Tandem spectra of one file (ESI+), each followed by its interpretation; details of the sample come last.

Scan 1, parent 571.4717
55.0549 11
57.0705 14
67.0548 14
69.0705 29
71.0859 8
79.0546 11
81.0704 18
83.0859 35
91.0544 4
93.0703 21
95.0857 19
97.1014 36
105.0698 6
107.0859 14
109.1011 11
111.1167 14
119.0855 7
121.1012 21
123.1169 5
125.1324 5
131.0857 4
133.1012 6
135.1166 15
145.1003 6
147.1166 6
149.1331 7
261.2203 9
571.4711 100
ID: Ion formula probably C37H63O4+. RT = 6.7 min.
Annotated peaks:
- 55.0549 = C4H7+
- 57.0705 = C4H9+
- 67.0548 = C5H7+
- 69.0705 = C5H9+
- 71.0859 = C5H11+
- 79.0546 = C6H7+
- 81.0704 = C6H9+
- 83.0859 = C6H11+
- 91.0544 = C7H7+
- 93.0703 = C7H9+
- 95.0857 = C7H11+
- 97.1014 = C7H13+
- 105.0698 = C8H9+
- 107.0859 = C8H11+
- 109.1011 = C8H13+
- 111.1167 = C8H15+
- 119.0855 = C9H11+
- 121.1012 = C9H13+
- 123.1169 = C9H15+
- 125.1324 = C9H17+
- 131.0857 = C10H11+
- 133.1012 = C10H13+
- 135.1166 = C10H15+
- 147.1166 = C11H15+
- 149.1331 = C11H17+
- 261.2203 = C18H29O+
- 571.4711 = precursor

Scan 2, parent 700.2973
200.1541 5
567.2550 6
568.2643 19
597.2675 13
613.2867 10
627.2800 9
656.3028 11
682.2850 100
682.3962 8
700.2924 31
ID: Ion formula probably C36H46NO13+. Another ion of the same compound would help confirm this. RT = 6.8 min.
Annotated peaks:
- 568.2643 = C32H40O9+•
- 597.2675 = C33H41O10+
- 627.2800 = C34H43O11+
- 682.2850 = C36H44NO12+
- 700.2924 = precursor

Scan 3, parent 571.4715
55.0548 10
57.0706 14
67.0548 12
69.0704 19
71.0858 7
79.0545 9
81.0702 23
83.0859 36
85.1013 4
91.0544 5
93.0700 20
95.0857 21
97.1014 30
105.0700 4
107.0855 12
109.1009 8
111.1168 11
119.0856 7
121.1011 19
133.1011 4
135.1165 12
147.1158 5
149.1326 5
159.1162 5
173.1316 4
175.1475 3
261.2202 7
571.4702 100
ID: Ion formula probably C37H63O4+. RT = 6.8 min.
Annotated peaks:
- 55.0548 = C4H7+
- 57.0706 = C4H9+
- 67.0548 = C5H7+
- 69.0704 = C5H9+
- 71.0858 = C5H11+
- 79.0545 = C6H7+
- 81.0702 = C6H9+
- 83.0859 = C6H11+
- 85.1013 = C6H13+
- 91.0544 = C7H7+
- 93.0700 = C7H9+
- 95.0857 = C7H11+
- 97.1014 = C7H13+
- 105.0700 = C8H9+
- 107.0855 = C8H11+
- 109.1009 = C8H13+
- 111.1168 = C8H15+
- 119.0856 = C9H11+
- 121.1011 = C9H13+
- 133.1011 = C10H13+
- 135.1165 = C10H15+
- 149.1326 = C11H17+
- 159.1162 = C12H15+
- 175.1475 = C13H19+
- 571.4702 = precursor

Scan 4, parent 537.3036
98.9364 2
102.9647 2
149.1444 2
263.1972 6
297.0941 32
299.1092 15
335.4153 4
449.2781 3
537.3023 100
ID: No formula scored well. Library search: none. RT = 6.6 min

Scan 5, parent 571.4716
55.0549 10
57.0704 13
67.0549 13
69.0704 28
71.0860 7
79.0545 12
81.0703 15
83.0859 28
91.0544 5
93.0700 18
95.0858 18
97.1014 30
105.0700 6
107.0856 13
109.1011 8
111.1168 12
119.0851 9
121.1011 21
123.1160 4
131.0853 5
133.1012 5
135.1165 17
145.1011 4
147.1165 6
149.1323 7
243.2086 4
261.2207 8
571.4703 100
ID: Ion formula probably C37H63O4+. RT = 6.8 min.
Annotated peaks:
- 55.0549 = C4H7+
- 57.0704 = C4H9+
- 67.0549 = C5H7+
- 69.0704 = C5H9+
- 71.0860 = C5H11+
- 79.0545 = C6H7+
- 81.0703 = C6H9+
- 83.0859 = C6H11+
- 91.0544 = C7H7+
- 93.0700 = C7H9+
- 95.0858 = C7H11+
- 97.1014 = C7H13+
- 105.0700 = C8H9+
- 107.0856 = C8H11+
- 109.1011 = C8H13+
- 111.1168 = C8H15+
- 119.0851 = C9H11+
- 121.1011 = C9H13+
- 123.1160 = C9H15+
- 131.0853 = C10H11+
- 133.1012 = C10H13+
- 135.1165 = C10H15+
- 145.1011 = C11H13+
- 147.1165 = C11H15+
- 149.1323 = C11H17+
- 261.2207 = C18H29O+
- 571.4703 = precursor

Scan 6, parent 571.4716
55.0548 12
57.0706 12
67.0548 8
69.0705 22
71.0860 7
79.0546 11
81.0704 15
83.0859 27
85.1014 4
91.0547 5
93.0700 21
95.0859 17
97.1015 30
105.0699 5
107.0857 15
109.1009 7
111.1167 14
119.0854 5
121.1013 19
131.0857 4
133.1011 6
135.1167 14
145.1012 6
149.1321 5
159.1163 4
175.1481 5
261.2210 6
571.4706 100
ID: Ion formula probably C37H63O4+. RT = 6.8 min.
Annotated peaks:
- 55.0548 = C4H7+
- 57.0706 = C4H9+
- 67.0548 = C5H7+
- 69.0705 = C5H9+
- 71.0860 = C5H11+
- 79.0546 = C6H7+
- 81.0704 = C6H9+
- 83.0859 = C6H11+
- 85.1014 = C6H13+
- 91.0547 = C7H7+
- 93.0700 = C7H9+
- 95.0859 = C7H11+
- 97.1015 = C7H13+
- 105.0699 = C8H9+
- 107.0857 = C8H11+
- 109.1009 = C8H13+
- 111.1167 = C8H15+
- 119.0854 = C9H11+
- 121.1013 = C9H13+
- 131.0857 = C10H11+
- 133.1011 = C10H13+
- 135.1167 = C10H15+
- 145.1012 = C11H13+
- 149.1321 = C11H17+
- 159.1163 = C12H15+
- 175.1481 = C13H19+
- 261.2210 = C18H29O+
- 571.4706 = precursor

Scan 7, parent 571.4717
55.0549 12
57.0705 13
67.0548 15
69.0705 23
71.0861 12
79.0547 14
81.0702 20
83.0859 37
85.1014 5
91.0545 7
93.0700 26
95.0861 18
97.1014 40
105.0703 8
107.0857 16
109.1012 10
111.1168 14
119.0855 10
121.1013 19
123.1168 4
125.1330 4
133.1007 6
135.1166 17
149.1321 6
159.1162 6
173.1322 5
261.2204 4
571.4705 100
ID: Ion formula probably C37H63O4+. RT = 6.7 min.
Annotated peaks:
- 55.0549 = C4H7+
- 57.0705 = C4H9+
- 67.0548 = C5H7+
- 69.0705 = C5H9+
- 71.0861 = C5H11+
- 79.0547 = C6H7+
- 81.0702 = C6H9+
- 83.0859 = C6H11+
- 85.1014 = C6H13+
- 91.0545 = C7H7+
- 93.0700 = C7H9+
- 95.0861 = C7H11+
- 97.1014 = C7H13+
- 105.0703 = C8H9+
- 107.0857 = C8H11+
- 109.1012 = C8H13+
- 111.1168 = C8H15+
- 119.0855 = C9H11+
- 121.1013 = C9H13+
- 123.1168 = C9H15+
- 125.1330 = C9H17+
- 133.1007 = C10H13+
- 135.1166 = C10H15+
- 149.1321 = C11H17+
- 159.1162 = C12H15+
- 173.1322 = C13H17+
- 261.2204 = C18H29O+
- 571.4705 = precursor

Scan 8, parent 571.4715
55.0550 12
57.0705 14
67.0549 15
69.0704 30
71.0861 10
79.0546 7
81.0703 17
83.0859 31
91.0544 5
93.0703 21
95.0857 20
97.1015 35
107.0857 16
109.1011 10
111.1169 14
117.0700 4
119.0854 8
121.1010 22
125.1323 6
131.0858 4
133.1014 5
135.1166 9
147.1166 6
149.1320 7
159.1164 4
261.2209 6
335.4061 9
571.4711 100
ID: Ion formula probably C37H63O4+. RT = 6.7 min.
Annotated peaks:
- 55.0550 = C4H7+
- 57.0705 = C4H9+
- 67.0549 = C5H7+
- 69.0704 = C5H9+
- 71.0861 = C5H11+
- 79.0546 = C6H7+
- 81.0703 = C6H9+
- 83.0859 = C6H11+
- 91.0544 = C7H7+
- 93.0703 = C7H9+
- 95.0857 = C7H11+
- 97.1015 = C7H13+
- 107.0857 = C8H11+
- 109.1011 = C8H13+
- 111.1169 = C8H15+
- 117.0700 = C9H9+
- 119.0854 = C9H11+
- 121.1010 = C9H13+
- 125.1323 = C9H17+
- 131.0858 = C10H11+
- 133.1014 = C10H13+
- 135.1166 = C10H15+
- 147.1166 = C11H15+
- 149.1320 = C11H17+
- 159.1164 = C12H15+
- 261.2209 = C18H29O+
- 571.4711 = precursor

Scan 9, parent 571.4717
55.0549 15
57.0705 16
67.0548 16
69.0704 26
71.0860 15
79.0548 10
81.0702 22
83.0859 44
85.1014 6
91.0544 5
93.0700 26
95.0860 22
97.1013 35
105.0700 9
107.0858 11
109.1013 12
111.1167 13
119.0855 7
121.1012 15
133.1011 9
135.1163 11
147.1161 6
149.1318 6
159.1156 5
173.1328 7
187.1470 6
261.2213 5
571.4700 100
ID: Ion formula probably C37H63O4+. RT = 6.7 min.
Annotated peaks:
- 55.0549 = C4H7+
- 57.0705 = C4H9+
- 67.0548 = C5H7+
- 69.0704 = C5H9+
- 71.0860 = C5H11+
- 79.0548 = C6H7+
- 81.0702 = C6H9+
- 83.0859 = C6H11+
- 85.1014 = C6H13+
- 91.0544 = C7H7+
- 93.0700 = C7H9+
- 95.0860 = C7H11+
- 97.1013 = C7H13+
- 105.0700 = C8H9+
- 107.0858 = C8H11+
- 109.1013 = C8H13+
- 111.1167 = C8H15+
- 119.0855 = C9H11+
- 121.1012 = C9H13+
- 133.1011 = C10H13+
- 135.1163 = C10H15+
- 147.1161 = C11H15+
- 149.1318 = C11H17+
- 173.1328 = C13H17+
- 261.2213 = C18H29O+
- 571.4700 = precursor

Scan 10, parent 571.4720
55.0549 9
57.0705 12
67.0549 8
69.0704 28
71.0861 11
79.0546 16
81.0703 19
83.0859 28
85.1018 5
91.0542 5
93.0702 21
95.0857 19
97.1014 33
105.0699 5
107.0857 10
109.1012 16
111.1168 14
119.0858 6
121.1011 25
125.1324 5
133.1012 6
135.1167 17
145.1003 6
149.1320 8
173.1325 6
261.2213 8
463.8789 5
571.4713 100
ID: Ion formula probably C37H63O4+. RT = 6.5 min.
Annotated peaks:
- 55.0549 = C4H7+
- 57.0705 = C4H9+
- 67.0549 = C5H7+
- 69.0704 = C5H9+
- 71.0861 = C5H11+
- 79.0546 = C6H7+
- 81.0703 = C6H9+
- 83.0859 = C6H11+
- 85.1018 = C6H13+
- 91.0542 = C7H7+
- 93.0702 = C7H9+
- 95.0857 = C7H11+
- 97.1014 = C7H13+
- 105.0699 = C8H9+
- 107.0857 = C8H11+
- 109.1012 = C8H13+
- 111.1168 = C8H15+
- 119.0858 = C9H11+
- 121.1011 = C9H13+
- 125.1324 = C9H17+
- 133.1012 = C10H13+
- 135.1167 = C10H15+
- 145.1003 = C11H13+
- 149.1320 = C11H17+
- 173.1325 = C13H17+
- 261.2213 = C18H29O+
- 571.4713 = precursor

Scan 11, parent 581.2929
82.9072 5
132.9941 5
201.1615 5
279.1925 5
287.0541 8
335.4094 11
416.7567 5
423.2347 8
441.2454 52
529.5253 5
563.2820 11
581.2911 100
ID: Ion formula probably C28H46NaO11+. RT = 6.6 min.
Annotated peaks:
- 279.1925 = C15H28NaO3+
- 423.2347 = C21H36NaO7+
- 441.2454 = C21H38NaO8+
- 563.2820 = C28H44NaO10+
- 581.2911 = precursor

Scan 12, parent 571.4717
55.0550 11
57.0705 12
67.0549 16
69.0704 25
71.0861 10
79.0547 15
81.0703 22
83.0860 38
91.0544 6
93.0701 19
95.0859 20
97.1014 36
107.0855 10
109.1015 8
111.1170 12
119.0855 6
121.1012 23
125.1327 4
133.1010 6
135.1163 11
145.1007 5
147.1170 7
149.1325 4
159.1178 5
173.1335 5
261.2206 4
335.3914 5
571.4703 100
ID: Ion formula probably C37H63O4+. RT = 6.7 min.
Annotated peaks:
- 55.0550 = C4H7+
- 57.0705 = C4H9+
- 67.0549 = C5H7+
- 69.0704 = C5H9+
- 71.0861 = C5H11+
- 79.0547 = C6H7+
- 81.0703 = C6H9+
- 83.0860 = C6H11+
- 91.0544 = C7H7+
- 93.0701 = C7H9+
- 95.0859 = C7H11+
- 97.1014 = C7H13+
- 107.0855 = C8H11+
- 109.1015 = C8H13+
- 111.1170 = C8H15+
- 119.0855 = C9H11+
- 121.1012 = C9H13+
- 125.1327 = C9H17+
- 133.1010 = C10H13+
- 135.1163 = C10H15+
- 145.1007 = C11H13+
- 147.1170 = C11H15+
- 149.1325 = C11H17+
- 159.1178 = C12H15+
- 173.1335 = C13H17+
- 261.2206 = C18H29O+
- 571.4703 = precursor

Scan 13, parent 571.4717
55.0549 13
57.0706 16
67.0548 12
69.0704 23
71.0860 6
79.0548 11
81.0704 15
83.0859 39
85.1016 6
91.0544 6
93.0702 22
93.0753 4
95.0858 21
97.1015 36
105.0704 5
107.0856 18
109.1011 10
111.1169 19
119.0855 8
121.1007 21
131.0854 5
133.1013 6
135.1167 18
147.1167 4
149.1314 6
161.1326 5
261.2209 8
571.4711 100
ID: Ion formula probably C37H63O4+. RT = 6.6 min.
Annotated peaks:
- 55.0549 = C4H7+
- 57.0706 = C4H9+
- 67.0548 = C5H7+
- 69.0704 = C5H9+
- 71.0860 = C5H11+
- 79.0548 = C6H7+
- 81.0704 = C6H9+
- 83.0859 = C6H11+
- 85.1016 = C6H13+
- 91.0544 = C7H7+
- 93.0702 = C7H9+
- 95.0858 = C7H11+
- 97.1015 = C7H13+
- 105.0704 = C8H9+
- 107.0856 = C8H11+
- 109.1011 = C8H13+
- 111.1169 = C8H15+
- 119.0855 = C9H11+
- 121.1007 = C9H13+
- 131.0854 = C10H11+
- 133.1013 = C10H13+
- 135.1167 = C10H15+
- 147.1167 = C11H15+
- 161.1326 = C12H17+
- 261.2209 = C18H29O+
- 571.4711 = precursor

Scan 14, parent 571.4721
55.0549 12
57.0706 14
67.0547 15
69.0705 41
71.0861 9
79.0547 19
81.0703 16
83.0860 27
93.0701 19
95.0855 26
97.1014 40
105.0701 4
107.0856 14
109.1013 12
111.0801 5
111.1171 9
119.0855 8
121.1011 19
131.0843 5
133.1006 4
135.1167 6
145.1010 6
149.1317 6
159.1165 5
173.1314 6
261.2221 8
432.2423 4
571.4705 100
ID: Ion formula probably C37H63O4+. RT = 6.6 min.
Annotated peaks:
- 55.0549 = C4H7+
- 57.0706 = C4H9+
- 67.0547 = C5H7+
- 69.0705 = C5H9+
- 71.0861 = C5H11+
- 79.0547 = C6H7+
- 81.0703 = C6H9+
- 83.0860 = C6H11+
- 93.0701 = C7H9+
- 95.0855 = C7H11+
- 97.1014 = C7H13+
- 105.0701 = C8H9+
- 107.0856 = C8H11+
- 109.1013 = C8H13+
- 111.0801 = C7H11O+
- 111.1171 = C8H15+
- 119.0855 = C9H11+
- 121.1011 = C9H13+
- 133.1006 = C10H13+
- 135.1167 = C10H15+
- 145.1010 = C11H13+
- 149.1317 = C11H17+
- 159.1165 = C12H15+
- 261.2221 = C18H29O+
- 571.4705 = precursor

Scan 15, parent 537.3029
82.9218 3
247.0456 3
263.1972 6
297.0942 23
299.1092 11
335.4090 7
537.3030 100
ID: Tentative formulas, best first: C27H46NaO9+ (74% of fragment height). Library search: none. RT = 6.8 min

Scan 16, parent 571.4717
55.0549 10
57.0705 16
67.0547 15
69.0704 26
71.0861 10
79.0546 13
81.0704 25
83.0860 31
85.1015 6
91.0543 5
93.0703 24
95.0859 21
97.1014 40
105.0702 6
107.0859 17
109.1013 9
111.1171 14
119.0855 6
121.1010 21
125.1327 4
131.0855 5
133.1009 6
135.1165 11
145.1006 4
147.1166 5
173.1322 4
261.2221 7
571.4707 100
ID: Ion formula probably C37H63O4+. RT = 6.8 min.
Annotated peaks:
- 55.0549 = C4H7+
- 57.0705 = C4H9+
- 67.0547 = C5H7+
- 69.0704 = C5H9+
- 71.0861 = C5H11+
- 79.0546 = C6H7+
- 81.0704 = C6H9+
- 83.0860 = C6H11+
- 85.1015 = C6H13+
- 91.0543 = C7H7+
- 93.0703 = C7H9+
- 95.0859 = C7H11+
- 97.1014 = C7H13+
- 105.0702 = C8H9+
- 107.0859 = C8H11+
- 109.1013 = C8H13+
- 111.1171 = C8H15+
- 119.0855 = C9H11+
- 121.1010 = C9H13+
- 125.1327 = C9H17+
- 131.0855 = C10H11+
- 133.1009 = C10H13+
- 135.1165 = C10H15+
- 145.1006 = C11H13+
- 147.1166 = C11H15+
- 173.1322 = C13H17+
- 261.2221 = C18H29O+
- 571.4707 = precursor

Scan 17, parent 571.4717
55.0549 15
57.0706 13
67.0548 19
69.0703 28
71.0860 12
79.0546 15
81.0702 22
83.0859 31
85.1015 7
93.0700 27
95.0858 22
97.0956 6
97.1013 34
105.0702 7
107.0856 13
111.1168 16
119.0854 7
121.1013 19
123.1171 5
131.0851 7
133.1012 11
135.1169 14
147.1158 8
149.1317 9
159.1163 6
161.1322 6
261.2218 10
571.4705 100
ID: Ion formula probably C37H63O4+. RT = 6.7 min.
Annotated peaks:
- 55.0549 = C4H7+
- 57.0706 = C4H9+
- 67.0548 = C5H7+
- 69.0703 = C5H9+
- 71.0860 = C5H11+
- 79.0546 = C6H7+
- 81.0702 = C6H9+
- 83.0859 = C6H11+
- 85.1015 = C6H13+
- 93.0700 = C7H9+
- 95.0858 = C7H11+
- 97.1013 = C7H13+
- 105.0702 = C8H9+
- 107.0856 = C8H11+
- 111.1168 = C8H15+
- 119.0854 = C9H11+
- 121.1013 = C9H13+
- 123.1171 = C9H15+
- 131.0851 = C10H11+
- 133.1012 = C10H13+
- 135.1169 = C10H15+
- 149.1317 = C11H17+
- 159.1163 = C12H15+
- 161.1322 = C12H17+
- 261.2218 = C18H29O+
- 571.4705 = precursor

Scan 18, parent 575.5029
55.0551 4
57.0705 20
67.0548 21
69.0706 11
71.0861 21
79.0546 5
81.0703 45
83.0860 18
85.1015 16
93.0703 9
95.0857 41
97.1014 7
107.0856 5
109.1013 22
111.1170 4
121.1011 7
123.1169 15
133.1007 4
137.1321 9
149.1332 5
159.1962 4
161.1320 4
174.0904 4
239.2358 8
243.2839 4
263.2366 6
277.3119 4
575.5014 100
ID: C37H67O4+; most likely C37H68O5 as [M+H-H2O]+. No structure assigned. RT = 6.6 min.
Annotated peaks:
- 55.0551 = C4H7+
- 57.0705 = C4H9+
- 67.0548 = C5H7+
- 69.0706 = C5H9+
- 71.0861 = C5H11+
- 79.0546 = C6H7+
- 81.0703 = C6H9+
- 83.0860 = C6H11+
- 85.1015 = C6H13+
- 93.0703 = C7H9+
- 95.0857 = C7H11+
- 97.1014 = C7H13+
- 107.0856 = C8H11+
- 109.1013 = C8H13+
- 111.1170 = C8H15+
- 121.1011 = C9H13+
- 123.1169 = C9H15+
- 133.1007 = C10H13+
- 137.1321 = C10H17+
- 149.1332 = C11H17+
- 161.1320 = C12H17+
- 263.2366 = C18H31O+
- 575.5014 = precursor

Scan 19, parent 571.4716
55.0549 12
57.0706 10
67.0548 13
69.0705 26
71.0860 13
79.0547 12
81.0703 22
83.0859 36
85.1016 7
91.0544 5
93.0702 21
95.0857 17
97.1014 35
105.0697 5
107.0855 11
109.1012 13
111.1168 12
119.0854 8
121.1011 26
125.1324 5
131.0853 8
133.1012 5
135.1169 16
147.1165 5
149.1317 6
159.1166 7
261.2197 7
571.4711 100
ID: Ion formula probably C37H63O4+. RT = 6.8 min.
Annotated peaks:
- 55.0549 = C4H7+
- 57.0706 = C4H9+
- 67.0548 = C5H7+
- 69.0705 = C5H9+
- 71.0860 = C5H11+
- 79.0547 = C6H7+
- 81.0703 = C6H9+
- 83.0859 = C6H11+
- 85.1016 = C6H13+
- 91.0544 = C7H7+
- 93.0702 = C7H9+
- 95.0857 = C7H11+
- 97.1014 = C7H13+
- 105.0697 = C8H9+
- 107.0855 = C8H11+
- 109.1012 = C8H13+
- 111.1168 = C8H15+
- 119.0854 = C9H11+
- 121.1011 = C9H13+
- 125.1324 = C9H17+
- 131.0853 = C10H11+
- 133.1012 = C10H13+
- 135.1169 = C10H15+
- 147.1165 = C11H15+
- 149.1317 = C11H17+
- 159.1166 = C12H15+
- 571.4711 = precursor

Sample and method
Source: Celtis occidentalis
Mass spectrometer: Orbitrap Fusion
Setting: botanical garden, adult live plants
Material: leaf
Study: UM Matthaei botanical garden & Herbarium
